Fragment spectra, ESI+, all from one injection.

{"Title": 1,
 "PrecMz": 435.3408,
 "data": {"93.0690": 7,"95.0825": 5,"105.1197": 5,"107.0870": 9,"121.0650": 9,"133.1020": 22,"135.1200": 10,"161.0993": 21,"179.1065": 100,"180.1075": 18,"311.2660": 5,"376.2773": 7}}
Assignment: Ion C27H47O4+, likely [M+H]+ of C27H46O4; structure open. This scan alone may not settle the call. (p = 0.84). It comes off at 1474 s.
Structure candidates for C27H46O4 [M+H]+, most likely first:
- 3-O-palmitoylloliolide, CCCCCCCCCCCCCCCC(=O)OC1CC(C)(C)C2=CC(=O)OC2(C)C1 (0.42)
- something else (0.58)
Annotated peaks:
- m/z 93.0690 C7H9+
- m/z 107.0870 C8H11+
- m/z 121.0650 C8H9O+
- m/z 133.1020 C10H13+
- m/z 179.1065 C11H15O2+

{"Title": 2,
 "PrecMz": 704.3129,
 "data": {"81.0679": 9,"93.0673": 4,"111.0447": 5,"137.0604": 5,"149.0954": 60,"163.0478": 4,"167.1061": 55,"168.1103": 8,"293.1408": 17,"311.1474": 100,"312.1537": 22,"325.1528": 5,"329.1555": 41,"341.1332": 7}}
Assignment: Ion C32H50NO16+, likely [M+NH4]+ of C32H46O16; structure open. (p = 0.76). It comes off at 572 s.
Annotated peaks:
- m/z 81.0679 C6H9+
- m/z 111.0447 C6H7O2+
- m/z 137.0604 C8H9O2+
- m/z 149.0954 C10H13O+
- m/z 167.1061 C10H15O2+
- m/z 311.1474 C16H23O6+
- m/z 341.1332 C27H17+

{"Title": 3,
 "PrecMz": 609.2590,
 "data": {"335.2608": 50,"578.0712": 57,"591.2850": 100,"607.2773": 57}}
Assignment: Ion formula probably C32H42NaO10+. This scan alone may not settle the call. It comes off at 1203 s.

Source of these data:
Organism or sample type: Eremophila maculata
Acquired on: micrOTOF-Q II
Phylogenetic clade: h
Setting: eremean
Material: leaf extract
Dataset: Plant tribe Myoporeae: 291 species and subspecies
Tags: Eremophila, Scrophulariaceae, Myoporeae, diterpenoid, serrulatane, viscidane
